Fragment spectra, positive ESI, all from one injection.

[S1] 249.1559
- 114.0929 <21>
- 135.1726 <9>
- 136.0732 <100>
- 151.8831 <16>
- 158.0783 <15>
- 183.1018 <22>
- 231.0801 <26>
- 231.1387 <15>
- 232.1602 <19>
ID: Composition C12H22N2NaO2+; not identified further. A better scan would help confirm this. Eluted at 1.4 min.
Assigned peaks: 136.0732 C6H11NNaO+; 114.0929 C6H12NO+

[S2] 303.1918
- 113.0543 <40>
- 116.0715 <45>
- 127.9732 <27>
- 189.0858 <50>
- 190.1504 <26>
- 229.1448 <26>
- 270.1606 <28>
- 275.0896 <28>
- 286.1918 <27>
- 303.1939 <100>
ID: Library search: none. Formula: undetermined. By mass alone: 116.0715 C5H10NO2+. Eluted at 1.5 min.

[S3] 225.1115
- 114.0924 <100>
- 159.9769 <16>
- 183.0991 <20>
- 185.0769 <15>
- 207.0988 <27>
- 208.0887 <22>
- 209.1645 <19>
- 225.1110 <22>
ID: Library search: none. Formula: undetermined. Eluted at 1.5 min.

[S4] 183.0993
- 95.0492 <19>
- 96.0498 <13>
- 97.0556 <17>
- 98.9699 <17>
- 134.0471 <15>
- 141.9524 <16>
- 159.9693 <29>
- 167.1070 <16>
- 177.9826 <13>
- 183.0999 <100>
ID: Tentative composition C10H15O3+. A better scan would help confirm this. Eluted at 1.6 min.

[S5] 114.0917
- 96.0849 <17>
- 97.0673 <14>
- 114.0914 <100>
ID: Tentative composition C6H12NO+. A better scan would help confirm this. Eluted at 1.9 min.

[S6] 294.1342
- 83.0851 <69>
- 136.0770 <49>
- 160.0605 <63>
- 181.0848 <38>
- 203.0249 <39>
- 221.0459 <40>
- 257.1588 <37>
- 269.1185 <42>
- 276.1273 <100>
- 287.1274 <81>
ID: Tentative composition C15H20NO5+. A better scan would help confirm this. Eluted at 1.9 min.

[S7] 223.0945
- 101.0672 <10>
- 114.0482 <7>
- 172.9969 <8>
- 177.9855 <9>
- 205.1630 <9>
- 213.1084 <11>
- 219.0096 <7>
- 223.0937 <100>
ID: Tentative composition C10H16NaO4+. A better scan would help confirm this. Eluted at 1.9 min.

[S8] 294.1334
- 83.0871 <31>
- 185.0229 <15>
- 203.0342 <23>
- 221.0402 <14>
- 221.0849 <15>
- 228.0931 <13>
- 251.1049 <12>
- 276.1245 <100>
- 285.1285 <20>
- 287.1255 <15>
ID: Tentative composition C15H20NO5+. Eluted at 2.0 min.
Assigned peaks: 276.1245 C15H18NO4+; 83.0871 C6H11+

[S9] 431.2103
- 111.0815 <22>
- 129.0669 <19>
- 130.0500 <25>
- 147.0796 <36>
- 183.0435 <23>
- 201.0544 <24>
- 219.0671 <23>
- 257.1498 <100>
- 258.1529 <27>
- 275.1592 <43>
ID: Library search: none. Ranked ion formulas (unconfirmed): C22H31N4O3S+ (92% of fragment height). Eluted at 2.0 min.

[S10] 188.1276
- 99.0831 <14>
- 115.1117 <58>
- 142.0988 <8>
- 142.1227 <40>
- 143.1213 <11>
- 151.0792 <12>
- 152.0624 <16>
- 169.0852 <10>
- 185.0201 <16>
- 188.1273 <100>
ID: C9H18NO3+; most likely C9H17NO3 as [M+H]+. No structure assigned. Eluted at 2.0 min.
Assigned peaks: 188.1273 C9H18NO3+ precursor; 142.1227 C8H16NO+; 115.1117 C7H15O+
Ranked candidates for C9H17NO3 [M+H]+: 4% 2-carbamoyl-3-methyl-2-propan-2-ylbutanoic acid, CC(C)C(C(N)=O)(C(=O)O)C(C)C; 4% 2-amino-4-oxononanoic acid, CCCCCC(=O)CC(N)C(=O)O; 3% CC(C)C(C)(C(N)=O)C(C)C(=O)O (in silico); 89% none of these

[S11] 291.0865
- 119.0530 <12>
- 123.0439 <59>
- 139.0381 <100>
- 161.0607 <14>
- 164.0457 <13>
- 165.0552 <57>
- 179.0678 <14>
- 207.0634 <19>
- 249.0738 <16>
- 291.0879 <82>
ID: Tentatively epicatechin, Oc1cc(O)c2c(c1)OC(c1ccc(O)c(O)c1)C(O)C2 or a related isomer (C15H14O6, [M+H]+). Likely class: Flavonoids. Eluted at 2.0 min.
Assigned peaks: 291.0879 C15H15O6+ precursor; 249.0738 C13H13O5+; 207.0634 C11H11O4+; 165.0552 C9H9O3+; 161.0607 C10H9O2+; 139.0381 C7H7O3+; 123.0439 C7H7O2+
Ranked candidates for C15H14O6 [M+H]+: 15% epicatechin, Oc1cc(O)c2c(c1)OC(c1ccc(O)c(O)c1)C(O)C2; 9% 2-(2,3-dihydroxyphenyl)-3,4-dihydro-2H-chromene-3,5,7-triol, Oc1cc(O)c2c(c1)OC(c1cccc(O)c1O)C(O)C2; 76% none of these

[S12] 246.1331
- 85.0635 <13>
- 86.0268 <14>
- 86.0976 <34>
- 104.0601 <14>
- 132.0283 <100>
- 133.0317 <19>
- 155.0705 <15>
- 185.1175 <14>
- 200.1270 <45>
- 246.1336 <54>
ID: C11H20NO5+; most likely C11H19NO5 as [M+H]+. No structure assigned. Likely class: Carboxylic acids and derivatives. Eluted at 2.0 min.
Assigned peaks: 246.1336 C11H20NO5+ precursor; 200.1270 C10H18NO3+; 185.1175 C10H17O3+; 155.0705 C8H11O3+; 132.0283 C4H6NO4+; 86.0976 C5H12N+; 85.0635 C5H9O+

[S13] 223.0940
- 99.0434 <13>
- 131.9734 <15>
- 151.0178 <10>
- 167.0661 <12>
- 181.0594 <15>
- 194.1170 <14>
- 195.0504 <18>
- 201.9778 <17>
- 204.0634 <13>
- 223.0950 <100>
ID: Tentative composition C10H16NaO4+. This ion alone may not settle the call. Eluted at 2.1 min.

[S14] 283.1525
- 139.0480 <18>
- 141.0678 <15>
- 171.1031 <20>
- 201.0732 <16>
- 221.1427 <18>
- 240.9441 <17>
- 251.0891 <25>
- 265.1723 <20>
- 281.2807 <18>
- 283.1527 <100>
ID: Tentative composition C15H23O5+. A better scan would help confirm this. Much of the strong signal is not assigned to this ion. Eluted at 2.1 min.

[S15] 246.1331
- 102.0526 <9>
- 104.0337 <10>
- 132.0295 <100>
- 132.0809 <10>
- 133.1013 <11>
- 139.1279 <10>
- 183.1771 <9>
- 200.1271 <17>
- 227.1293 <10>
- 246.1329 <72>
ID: C11H20NO5+; most likely C11H19NO5 as [M+H]+. No structure assigned. A better scan would help confirm this. Eluted at 2.1 min.
Assigned peaks: 246.1329 C11H20NO5+ precursor; 200.1271 C10H18NO3+; 133.1013 C10H13+; 132.0809 C9H10N+; 132.0295 C4H6NO4+; 104.0337 C3H6NO3+

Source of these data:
Source: Homo sapiens
MS platform: maXis
Sample metadata: material: skin swab, armpit; time: Week 8; method: reverse phase C18, positive ESI, Maxis Impact II; clinical group: healthy
Data set: Lululemon clothes study
Keywords: clothes, beauty
